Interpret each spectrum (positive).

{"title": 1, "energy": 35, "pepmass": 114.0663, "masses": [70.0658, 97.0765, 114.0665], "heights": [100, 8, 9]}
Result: C4H8N3O+; most likely C4H7N3O as [M+H]+. No structure assigned. Eluted at 5.5 min.

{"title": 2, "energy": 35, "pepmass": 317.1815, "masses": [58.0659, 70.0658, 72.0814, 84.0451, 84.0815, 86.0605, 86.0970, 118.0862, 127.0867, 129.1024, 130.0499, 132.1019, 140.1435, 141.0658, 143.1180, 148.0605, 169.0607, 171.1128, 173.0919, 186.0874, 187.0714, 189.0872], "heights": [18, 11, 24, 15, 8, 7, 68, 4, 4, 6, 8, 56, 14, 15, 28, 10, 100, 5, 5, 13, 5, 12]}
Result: C13H25N4O5+; most likely C13H24N4O5 as [M+H]+. No structure assigned. Eluted at 5.6 min.
Peak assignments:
- m/z 58.0659 C3H8N+
- m/z 70.0658 C4H8N+
- m/z 72.0814 C4H10N+
- m/z 84.0451 C4H6NO+
- m/z 84.0815 C5H10N+
- m/z 86.0605 C4H8NO+
- m/z 86.0970 C5H12N+
- m/z 129.1024 C6H13N2O+
- m/z 130.0499 C5H8NO3+
- m/z 132.1019 C6H14NO2+
- m/z 140.1435 C9H18N+
- m/z 141.0658 C6H9N2O2+
- m/z 143.1180 C7H15N2O+
- m/z 148.0605 C5H10NO4+
- m/z 169.0607 C7H9N2O3+
- m/z 171.1128 C8H15N2O2+
- m/z 173.0919 C7H13N2O3+
- m/z 186.0874 C7H12N3O3+
- m/z 187.0714 C7H11N2O4+
- m/z 189.0872 C7H13N2O4+

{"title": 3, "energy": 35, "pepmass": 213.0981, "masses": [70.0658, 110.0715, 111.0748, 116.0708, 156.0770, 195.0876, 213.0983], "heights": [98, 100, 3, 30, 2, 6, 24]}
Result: C8H13N4O3+; most likely C8H12N4O3 as [M+H]+. No structure assigned. Class: Carboxylic acids and derivatives. The spectrum may be mixed. Eluted at 5.7 min.
Peak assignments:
- m/z 70.0658 C4H8N+
- m/z 110.0715 C5H8N3+
- m/z 116.0708 C5H10NO2+ (C3H3N3O lost)
- m/z 195.0876 C8H11N4O2+ (H2O lost)
- m/z 213.0983 C8H13N4O3+ (precursor)
Possible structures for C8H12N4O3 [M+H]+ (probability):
- Histidylglycine, NC(Cc1c[nH]cn1)C(=O)NCC(=O)O (9%)
- Gly-his, NCC(=O)NC(Cc1cnc[nH]1)C(=O)O (7%)
- other (84%)

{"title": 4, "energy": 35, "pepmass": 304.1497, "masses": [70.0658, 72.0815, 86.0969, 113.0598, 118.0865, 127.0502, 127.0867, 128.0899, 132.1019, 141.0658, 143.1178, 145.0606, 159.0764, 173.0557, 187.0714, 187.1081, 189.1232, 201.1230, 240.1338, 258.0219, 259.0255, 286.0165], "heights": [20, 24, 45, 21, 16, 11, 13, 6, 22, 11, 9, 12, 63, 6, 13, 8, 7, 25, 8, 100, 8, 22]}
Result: C12H22N3O6+; most likely C12H21N3O6 as [M+H]+. No structure assigned. Eluted at 5.5 min.
Peak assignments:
- m/z 70.0658 C4H8N+
- m/z 72.0815 C4H10N+
- m/z 86.0969 C5H12N+
- m/z 113.0598 C6H9O2+
- m/z 118.0865 C5H12NO2+
- m/z 127.0502 C5H7N2O2+
- m/z 127.0867 C6H11N2O+
- m/z 132.1019 C6H14NO2+
- m/z 141.0658 C6H9N2O2+
- m/z 143.1178 C7H15N2O+
- m/z 145.0606 C5H9N2O3+
- m/z 159.0764 C6H11N2O3+
- m/z 173.0557 C6H9N2O4+
- m/z 187.0714 C7H11N2O4+
- m/z 187.1081 C8H15N2O3+
- m/z 189.1232 C8H17N2O3+
- m/z 201.1230 C9H17N2O3+

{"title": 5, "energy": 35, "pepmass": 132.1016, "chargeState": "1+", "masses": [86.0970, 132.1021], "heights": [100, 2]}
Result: C6H14NO2+; most likely C6H13NO2 as [M+H]+. No structure assigned. Class: Carboxylic acids and derivatives. Eluted at 5.7 min.
Peak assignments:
- m/z 86.0970 C5H12N+ (CH2O2 lost)
- m/z 132.1021 C6H14NO2+ (precursor)
Possible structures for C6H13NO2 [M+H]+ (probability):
- Leucine, CC(C)CC(N)C(=O)O (30%)
- other (70%)

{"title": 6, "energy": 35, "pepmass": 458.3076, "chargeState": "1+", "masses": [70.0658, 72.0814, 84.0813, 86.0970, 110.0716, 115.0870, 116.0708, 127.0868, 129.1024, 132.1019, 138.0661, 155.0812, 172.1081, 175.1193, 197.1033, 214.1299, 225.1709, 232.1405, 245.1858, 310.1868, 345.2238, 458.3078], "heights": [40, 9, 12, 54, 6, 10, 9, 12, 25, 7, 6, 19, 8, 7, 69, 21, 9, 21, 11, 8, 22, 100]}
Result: C20H40N7O5+; most likely C20H39N7O5 as [M+H]+. No structure assigned. Eluted at 5.5 min.
Peak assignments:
- m/z 70.0658 C4H8N+
- m/z 72.0814 C4H10N+
- m/z 84.0813 C5H10N+
- m/z 86.0970 C5H12N+
- m/z 110.0716 C5H8N3+
- m/z 115.0870 C5H11N2O+
- m/z 116.0708 C5H10NO2+
- m/z 127.0868 C6H11N2O+
- m/z 129.1024 C6H13N2O+
- m/z 132.1019 C6H14NO2+
- m/z 138.0661 C6H8N3O+
- m/z 155.0812 C7H11N2O2+
- m/z 172.1081 C7H14N3O2+
- m/z 175.1193 C6H15N4O2+
- m/z 197.1033 C8H13N4O2+
- m/z 214.1299 C8H16N5O2+
- m/z 225.1709 C11H21N4O+
- m/z 232.1405 C8H18N5O3+
- m/z 245.1858 C12H25N2O3+
- m/z 458.3078 C20H40N7O5+ (precursor)

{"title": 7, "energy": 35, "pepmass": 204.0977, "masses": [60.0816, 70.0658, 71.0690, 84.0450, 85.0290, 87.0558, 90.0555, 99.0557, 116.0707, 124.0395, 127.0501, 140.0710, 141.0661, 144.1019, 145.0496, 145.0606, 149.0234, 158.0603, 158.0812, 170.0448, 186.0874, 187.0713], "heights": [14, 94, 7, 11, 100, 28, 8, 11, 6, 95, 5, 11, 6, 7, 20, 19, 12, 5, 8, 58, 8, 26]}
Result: Tentatively Asn-Ala, CC(NC(=O)C(N)CC(N)=O)C(=O)O or a related isomer (C7H13N3O4, [M+H]+). Eluted at 5.6 min.
Peak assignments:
- m/z 60.0816 C3H10N+
- m/z 70.0658 C4H8N+
- m/z 84.0450 C4H6NO+
- m/z 85.0290 C4H5O2+
- m/z 87.0558 C3H7N2O+
- m/z 90.0555 C3H8NO2+
- m/z 99.0557 C4H7N2O+
- m/z 116.0707 C5H10NO2+ (C2H4N2O2 lost)
- m/z 124.0395 C6H6NO2+ (CH8N2O2 lost)
- m/z 127.0501 C5H7N2O2+ (C2H7NO2 lost)
- m/z 141.0661 C6H9N2O2+ (CH5NO2 lost)
- m/z 145.0496 C6H9O4+ (CH5N3 lost)
- m/z 145.0606 C5H9N2O3+ (C2H5NO lost)
- m/z 186.0874 C7H12N3O3+ (H2O lost)
- m/z 187.0713 C7H11N2O4+ (NH3 lost)
Possible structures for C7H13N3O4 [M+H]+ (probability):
- Asn-Ala, CC(NC(=O)C(N)CC(N)=O)C(=O)O (36%)
- other (64%)

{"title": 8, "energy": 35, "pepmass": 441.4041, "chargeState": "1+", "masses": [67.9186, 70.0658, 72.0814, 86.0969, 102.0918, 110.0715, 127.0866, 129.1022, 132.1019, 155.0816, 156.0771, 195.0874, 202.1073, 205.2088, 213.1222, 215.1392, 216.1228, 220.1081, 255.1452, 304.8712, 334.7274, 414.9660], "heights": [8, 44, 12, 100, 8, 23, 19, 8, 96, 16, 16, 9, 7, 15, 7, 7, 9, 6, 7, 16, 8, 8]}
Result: Tentative composition C26H53N2O3+. Class: Carboxylic acids and derivatives. Eluted at 5.5 min.
Peak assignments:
- m/z 70.0658 C4H8N+
- m/z 72.0814 C4H10N+
- m/z 86.0969 C5H12N+
- m/z 102.0918 C5H12NO+
- m/z 127.0866 C6H11N2O+
- m/z 129.1022 C6H13N2O+
- m/z 132.1019 C6H14NO2+
- m/z 155.0816 C7H11N2O2+
- m/z 215.1392 C10H19N2O3+

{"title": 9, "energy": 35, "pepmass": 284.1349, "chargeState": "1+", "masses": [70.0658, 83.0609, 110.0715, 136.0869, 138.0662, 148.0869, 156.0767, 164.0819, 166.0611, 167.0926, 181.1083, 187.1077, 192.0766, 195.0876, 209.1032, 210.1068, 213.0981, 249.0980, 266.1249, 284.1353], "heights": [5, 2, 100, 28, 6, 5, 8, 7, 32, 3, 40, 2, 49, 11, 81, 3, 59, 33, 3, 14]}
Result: Tentatively CC(N)C(=O)NC(Cc1cnc[nH]1)C(=O)NCC(=O)O or a related isomer (C11H17N5O4, [M+H]+). Class: Polypeptides. Eluted at 5.5 min.
Peak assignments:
- m/z 70.0658 C4H8N+
- m/z 110.0715 C5H8N3+
- m/z 136.0869 C7H10N3+
- m/z 138.0662 C6H8N3O+
- m/z 148.0869 C8H10N3+
- m/z 156.0767 C6H10N3O2+
- m/z 164.0819 C8H10N3O+
- m/z 166.0611 C7H8N3O2+
- m/z 181.1083 C8H13N4O+
- m/z 192.0766 C9H10N3O2+ (C2H8N2O2 lost)
- m/z 195.0876 C8H11N4O2+ (C3H7NO2 lost)
- m/z 209.1032 C9H13N4O2+ (C2H5NO2 lost)
- m/z 213.0981 C8H13N4O3+ (C3H5NO lost)
- m/z 249.0980 C11H13N4O3+ (H2O + NH3 lost)
- m/z 284.1353 C11H18N5O4+ (precursor)
Possible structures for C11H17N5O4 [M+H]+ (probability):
- CC(N)C(=O)NC(Cc1cnc[nH]1)C(=O)NCC(=O)O (63%)
- other (37%)

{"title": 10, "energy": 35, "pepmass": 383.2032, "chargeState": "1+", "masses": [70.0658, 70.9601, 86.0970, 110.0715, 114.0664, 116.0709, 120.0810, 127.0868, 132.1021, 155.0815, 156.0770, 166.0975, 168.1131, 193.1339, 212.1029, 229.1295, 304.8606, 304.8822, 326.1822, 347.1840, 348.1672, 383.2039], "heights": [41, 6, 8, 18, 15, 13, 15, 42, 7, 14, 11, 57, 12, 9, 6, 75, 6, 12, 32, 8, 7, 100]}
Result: Tentative composition C16H27N6O5+. Eluted at 5.6 min.
Peak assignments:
- m/z 70.0658 C4H8N+
- m/z 86.0970 C5H12N+
- m/z 110.0715 C5H8N3+
- m/z 114.0664 C4H8N3O+
- m/z 116.0709 C5H10NO2+
- m/z 120.0810 C8H10N+
- m/z 127.0868 C6H11N2O+
- m/z 132.1021 C6H14NO2+
- m/z 155.0815 C7H11N2O2+
- m/z 156.0770 C6H10N3O2+
- m/z 166.0975 C8H12N3O+
- m/z 168.1131 C8H14N3O+
- m/z 193.1339 C11H17N2O+
- m/z 212.1029 C9H14N3O3+
- m/z 229.1295 C9H17N4O3+
- m/z 326.1822 C14H24N5O4+ (C2H3NO lost)
- m/z 347.1840 C16H23N6O3+ (2 H2O lost)
- m/z 348.1672 C16H22N5O4+ (H2O + NH3 lost)
- m/z 383.2039 C16H27N6O5+ (precursor)

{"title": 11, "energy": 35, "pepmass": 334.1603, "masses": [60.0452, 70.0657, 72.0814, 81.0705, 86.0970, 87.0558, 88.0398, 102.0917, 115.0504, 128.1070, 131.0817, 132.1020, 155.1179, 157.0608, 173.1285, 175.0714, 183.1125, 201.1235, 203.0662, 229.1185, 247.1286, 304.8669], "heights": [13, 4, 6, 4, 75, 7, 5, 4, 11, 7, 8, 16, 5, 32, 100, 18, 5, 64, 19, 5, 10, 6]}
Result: Tentatively Ser-Asp-Ile, CCC(C)C(NC(=O)C(CC(=O)O)NC(=O)C(N)CO)C(=O)O or a related isomer (C13H23N3O7, [M+H]+). Eluted at 5.6 min.
Peak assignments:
- m/z 60.0452 C2H6NO+
- m/z 70.0657 C4H8N+
- m/z 72.0814 C4H10N+
- m/z 81.0705 C6H9+
- m/z 86.0970 C5H12N+
- m/z 87.0558 C3H7N2O+
- m/z 88.0398 C3H6NO2+
- m/z 102.0917 C5H12NO+
- m/z 115.0504 C4H7N2O2+
- m/z 128.1070 C7H14NO+
- m/z 131.0817 C5H11N2O2+
- m/z 132.1020 C6H14NO2+
- m/z 155.1179 C8H15N2O+
- m/z 157.0608 C6H9N2O3+
- m/z 173.1285 C8H17N2O2+
- m/z 175.0714 C6H11N2O4+
- m/z 183.1125 C9H15N2O2+
- m/z 201.1235 C9H17N2O3+
- m/z 203.0662 C7H11N2O5+
- m/z 229.1185 C10H17N2O4+
- m/z 247.1286 C10H19N2O5+ (C3H5NO2 lost)

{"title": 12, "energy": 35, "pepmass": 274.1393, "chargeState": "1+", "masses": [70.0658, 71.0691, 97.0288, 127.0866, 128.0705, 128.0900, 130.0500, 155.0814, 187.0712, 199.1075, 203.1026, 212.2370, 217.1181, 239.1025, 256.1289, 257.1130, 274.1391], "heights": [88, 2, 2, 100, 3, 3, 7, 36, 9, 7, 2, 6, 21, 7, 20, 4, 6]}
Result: Tentatively Gly-Pro-Thr, CC(O)C(NC(=O)C1CCCN1C(=O)CN)C(=O)O or a related isomer (C11H19N3O5, [M+H]+). Class: Polypeptides. Eluted at 5.5 min.
Peak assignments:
- m/z 70.0658 C4H8N+
- m/z 127.0866 C6H11N2O+
- m/z 130.0500 C5H8NO3+
- m/z 155.0814 C7H11N2O2+
- m/z 187.0712 C7H11N2O4+ (C4H9NO lost)
- m/z 199.1075 C9H15N2O3+ (C2H5NO2 lost)
- m/z 217.1181 C9H17N2O4+ (C2H3NO lost)
- m/z 239.1025 C11H15N2O4+ (H2O + NH3 lost)
- m/z 256.1289 C11H18N3O4+ (H2O lost)
- m/z 274.1391 C11H20N3O5+ (precursor)
Possible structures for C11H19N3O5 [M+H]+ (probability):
- Gly-Pro-Thr, CC(O)C(NC(=O)C1CCCN1C(=O)CN)C(=O)O (38%)
- other (62%)

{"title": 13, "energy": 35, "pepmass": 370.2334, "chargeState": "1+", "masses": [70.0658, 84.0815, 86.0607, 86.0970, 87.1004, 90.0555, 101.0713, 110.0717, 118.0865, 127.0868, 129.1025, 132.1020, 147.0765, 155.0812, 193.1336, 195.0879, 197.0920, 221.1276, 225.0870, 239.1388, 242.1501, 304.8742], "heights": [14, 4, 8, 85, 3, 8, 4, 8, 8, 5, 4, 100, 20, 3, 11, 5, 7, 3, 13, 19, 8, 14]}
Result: Tentative composition C18H32N3O5+. Eluted at 5.5 min.
Peak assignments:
- m/z 70.0658 C4H8N+
- m/z 86.0607 C4H8NO+
- m/z 86.0970 C5H12N+
- m/z 90.0555 C3H8NO2+
- m/z 110.0717 C5H8N3+
- m/z 118.0865 C5H12NO2+
- m/z 127.0868 C6H11N2O+
- m/z 132.1020 C6H14NO2+
- m/z 147.0765 C5H11N2O3+
- m/z 193.1336 C11H17N2O+
- m/z 197.0920 C9H13N2O3+
- m/z 225.0870 C10H13N2O4+
- m/z 239.1388 C12H19N2O3+
- m/z 242.1501 C11H20N3O3+

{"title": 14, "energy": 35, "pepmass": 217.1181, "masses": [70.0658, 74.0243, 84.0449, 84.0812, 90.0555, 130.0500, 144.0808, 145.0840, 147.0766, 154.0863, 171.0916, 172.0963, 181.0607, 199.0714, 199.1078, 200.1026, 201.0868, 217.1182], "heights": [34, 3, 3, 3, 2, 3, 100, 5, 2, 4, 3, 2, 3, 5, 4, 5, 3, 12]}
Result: C9H17N2O4+; most likely C9H16N2O4 as [M+H]+. No structure assigned. Some main peaks are unassigned, so the spectrum may be mixed. The spectrum may be mixed. Eluted at 5.6 min.

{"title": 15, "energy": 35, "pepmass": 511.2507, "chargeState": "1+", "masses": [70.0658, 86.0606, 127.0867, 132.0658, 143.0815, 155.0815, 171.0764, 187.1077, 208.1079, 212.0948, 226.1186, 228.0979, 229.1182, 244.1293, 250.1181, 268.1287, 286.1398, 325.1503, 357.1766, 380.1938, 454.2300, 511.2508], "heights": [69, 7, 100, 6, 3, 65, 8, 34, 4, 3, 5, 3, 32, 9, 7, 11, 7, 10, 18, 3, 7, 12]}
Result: Tentatively CC(NC(=O)C1CCCN1C(=O)CNC(=O)C1CC(O)CN1C(=O)C1CCCN1C(=O)CN)C(=O)O or a related isomer (C22H34N6O8, [M+H]+). Eluted at 5.5 min.
Peak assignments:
- m/z 70.0658 C4H8N+
- m/z 86.0606 C4H8NO+
- m/z 127.0867 C6H11N2O+
- m/z 132.0658 C5H10NO3+
- m/z 155.0815 C7H11N2O2+
- m/z 171.0764 C7H11N2O3+
- m/z 187.1077 C8H15N2O3+
- m/z 226.1186 C10H16N3O3+
- m/z 229.1182 C10H17N2O4+
- m/z 244.1293 C10H18N3O4+
- m/z 268.1287 C10H16N6O3+•
- m/z 286.1398 C12H20N3O5+
- m/z 325.1503 C14H21N4O5+
- m/z 357.1766 C15H25N4O6+
- m/z 454.2300 C20H32N5O7+ (C2H3NO lost)
- m/z 511.2508 C22H35N6O8+ (precursor)
Possible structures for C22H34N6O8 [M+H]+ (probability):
- CC(NC(=O)C1CCCN1C(=O)CNC(=O)C1CC(O)CN1C(=O)C1CCCN1C(=O)CN)C(=O)O (63%)
- other (37%)

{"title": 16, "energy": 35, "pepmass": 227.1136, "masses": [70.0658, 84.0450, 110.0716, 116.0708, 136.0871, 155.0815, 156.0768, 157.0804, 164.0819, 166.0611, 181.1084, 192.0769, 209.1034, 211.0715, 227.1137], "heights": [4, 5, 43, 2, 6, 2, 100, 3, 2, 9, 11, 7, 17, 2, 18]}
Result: Tentatively Alanylhistidine, CC(N)C(=O)NC(Cc1cnc[nH]1)C(=O)O or a related isomer (C9H14N4O3, [M+H]+). Class: Carboxylic acids and derivatives. Eluted at 5.7 min.
Peak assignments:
- m/z 70.0658 C4H8N+
- m/z 84.0450 C4H6NO+
- m/z 110.0716 C5H8N3+
- m/z 136.0871 C7H10N3+ (C2H5NO3 lost)
- m/z 156.0768 C6H10N3O2+ (C3H5NO lost)
- m/z 166.0611 C7H8N3O2+ (C2H7NO lost)
- m/z 181.1084 C8H13N4O+ (CH2O2 lost)
- m/z 192.0769 C9H10N3O2+ (H2O + NH3 lost)
- m/z 209.1034 C9H13N4O2+ (H2O lost)
- m/z 227.1137 C9H15N4O3+ (precursor)
Possible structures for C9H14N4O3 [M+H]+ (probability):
- Alanylhistidine, CC(N)C(=O)NC(Cc1cnc[nH]1)C(=O)O (66%)
- 2,5-diamino-3-(1H-imidazol-5-yl)-4-oxohexanoic acid, CC(N)C(=O)C(c1cnc[nH]1)C(N)C(=O)O (6%)
- other (28%)

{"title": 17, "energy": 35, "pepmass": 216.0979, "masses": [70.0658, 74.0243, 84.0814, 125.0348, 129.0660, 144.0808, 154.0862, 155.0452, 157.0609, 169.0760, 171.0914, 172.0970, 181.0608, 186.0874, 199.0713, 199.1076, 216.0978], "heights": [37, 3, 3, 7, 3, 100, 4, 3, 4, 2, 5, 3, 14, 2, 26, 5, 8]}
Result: Tentative composition C8H14N3O4+. Some main peaks are unassigned, so the spectrum may be mixed. Eluted at 5.6 min.

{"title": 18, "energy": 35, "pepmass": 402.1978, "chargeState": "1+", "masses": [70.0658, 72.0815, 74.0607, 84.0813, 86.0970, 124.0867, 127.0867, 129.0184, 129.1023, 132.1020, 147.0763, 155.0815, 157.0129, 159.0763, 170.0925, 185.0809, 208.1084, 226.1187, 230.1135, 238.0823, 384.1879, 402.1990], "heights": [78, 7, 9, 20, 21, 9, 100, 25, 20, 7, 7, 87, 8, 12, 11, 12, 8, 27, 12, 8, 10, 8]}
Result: C16H28N5O7+; most likely C16H27N5O7 as [M+H]+. No structure assigned. Eluted at 5.5 min.
Peak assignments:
- m/z 70.0658 C4H8N+
- m/z 72.0815 C4H10N+
- m/z 74.0607 C3H8NO+
- m/z 84.0813 C5H10N+
- m/z 86.0970 C5H12N+
- m/z 124.0867 C6H10N3+
- m/z 127.0867 C6H11N2O+
- m/z 129.0184 C5H5O4+
- m/z 129.1023 C6H13N2O+
- m/z 132.1020 C6H14NO2+
- m/z 147.0763 C5H11N2O3+
- m/z 155.0815 C7H11N2O2+
- m/z 157.0129 C6H5O5+
- m/z 159.0763 C6H11N2O3+
- m/z 170.0925 C7H12N3O2+
- m/z 185.0809 C9H13O4+
- m/z 208.1084 C10H14N3O2+
- m/z 226.1187 C10H16N3O3+
- m/z 230.1135 C9H16N3O4+
- m/z 238.0823 C10H12N3O4+
- m/z 384.1879 C16H26N5O6+ (H2O lost)
- m/z 402.1990 C16H28N5O7+ (precursor)

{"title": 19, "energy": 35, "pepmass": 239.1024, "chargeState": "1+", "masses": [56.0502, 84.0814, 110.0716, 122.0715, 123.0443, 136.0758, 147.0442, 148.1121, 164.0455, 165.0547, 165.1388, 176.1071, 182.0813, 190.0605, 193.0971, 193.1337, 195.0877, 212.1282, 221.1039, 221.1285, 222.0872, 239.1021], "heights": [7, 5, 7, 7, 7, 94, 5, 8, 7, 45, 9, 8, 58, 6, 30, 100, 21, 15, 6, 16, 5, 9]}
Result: Ion formula C11H15N2O4+; adduct and structure open. Class: Carboxylic acids and derivatives. The spectrum may be mixed. Eluted at 5.5 min.
Peak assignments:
- m/z 56.0502 C3H6N+
- m/z 84.0814 C5H10N+
- m/z 123.0443 C7H7O2+
- m/z 136.0758 C8H10NO+
- m/z 147.0442 C9H7O2+ (C2H8N2O2 lost)
- m/z 148.1121 C10H14N+ (CHNO4 lost)
- m/z 165.0547 C9H9O3+ (C2H6N2O lost)
- m/z 182.0813 C9H12NO3+ (C2H3NO lost)
- m/z 193.0971 C10H13N2O2+ (CH2O2 lost)
- m/z 239.1021 C11H15N2O4+ (precursor)

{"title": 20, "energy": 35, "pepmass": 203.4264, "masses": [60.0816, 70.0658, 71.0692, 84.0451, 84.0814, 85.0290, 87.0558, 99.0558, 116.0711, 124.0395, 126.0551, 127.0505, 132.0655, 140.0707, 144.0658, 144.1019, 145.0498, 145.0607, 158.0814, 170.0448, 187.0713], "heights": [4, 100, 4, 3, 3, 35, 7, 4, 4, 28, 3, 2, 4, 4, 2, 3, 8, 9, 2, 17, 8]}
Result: No confident formula. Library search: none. The spectrum may be mixed. Eluted at 5.6 min.

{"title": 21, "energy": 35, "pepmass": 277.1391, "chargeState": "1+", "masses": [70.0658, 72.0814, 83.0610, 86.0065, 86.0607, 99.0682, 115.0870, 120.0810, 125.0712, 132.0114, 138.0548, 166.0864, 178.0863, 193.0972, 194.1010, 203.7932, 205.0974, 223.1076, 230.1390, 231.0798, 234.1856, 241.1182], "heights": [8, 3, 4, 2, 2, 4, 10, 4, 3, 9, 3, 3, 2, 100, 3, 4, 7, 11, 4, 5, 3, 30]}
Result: C11H21N2O6+; most likely C11H20N2O6 as [M+H]+. No structure assigned. Eluted at 5.5 min.
Peak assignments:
- m/z 70.0658 C4H8N+
- m/z 115.0870 C5H11N2O+
- m/z 120.0810 C8H10N+
- m/z 193.0972 C10H13N2O2+ (CH8O4 lost)
- m/z 205.0974 C11H13N2O2+ (H8O4 lost)
- m/z 223.1076 C11H15N2O3+ (3 H2O lost)
- m/z 241.1182 C11H17N2O4+ (2 H2O lost)
Possible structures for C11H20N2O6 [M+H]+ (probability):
- O=C(NC1C(O)OC(CO)C(O)C1O)C1CCCN1 (10%)
- O=C1NCCCC1NCC(=O)C(O)C(O)C(O)CO (in silico) (4%)
- other (86%)

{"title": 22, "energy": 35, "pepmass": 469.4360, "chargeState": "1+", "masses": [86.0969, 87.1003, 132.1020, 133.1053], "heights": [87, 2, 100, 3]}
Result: Tentative composition C28H57N2O3+. Class: Carboxylic acids and derivatives. Eluted at 5.5 min.
Peak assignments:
- m/z 86.0969 C5H12N+
- m/z 132.1020 C6H14NO2+

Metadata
Organism: Bacteroides fragilis
MS platform: Thermo Q-Exactive HF
Study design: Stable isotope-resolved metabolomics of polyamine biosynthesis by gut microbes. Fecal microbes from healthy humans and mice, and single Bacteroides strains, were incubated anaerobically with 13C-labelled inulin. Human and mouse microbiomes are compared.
Material: microbial cells
Treatment: 13C-labelled inulin tracer
Time: 24 h
Method: HILIC-HRMS
Strain: ATCC 25285
Project: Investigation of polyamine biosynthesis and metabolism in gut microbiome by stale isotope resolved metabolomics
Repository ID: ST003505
